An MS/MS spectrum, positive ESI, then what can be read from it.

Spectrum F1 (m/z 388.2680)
- major (> 33 %): 93.0698 [C7H9+] / 187.1075 / 227.2196
- moderate (8–33 %): 91.0541 [C7H7+] / 95.0490 [C6H7O+] / 111.0805 [C7H11O+] / 188.1106 / 226.2162 [C14H28NO+] / 280.2268 [C17H30NO2+]
- minor (≤ 8 %): 81.0699 [C6H9+] / 83.0856 [C6H11+] / 97.1011 / 125.0959 / 132.0655 [C5H10NO3+] / 172.9426 / 188.0915 [C8H14NO4+] / 189.0950 / 298.2564 / 342.1323 / 343.2657 / 360.2921 / 370.2785
ID: Ion formula C20H38NO6+; adduct and structure open. A better scan would help confirm this. Eluted at 5.2 min.

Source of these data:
Organism listed for the study: Homo sapiens
Acquired on: Q Exactive
Setting: house
Material: surface swab
Extract: ethanol
Dataset: Homechem LCMS data
Keywords: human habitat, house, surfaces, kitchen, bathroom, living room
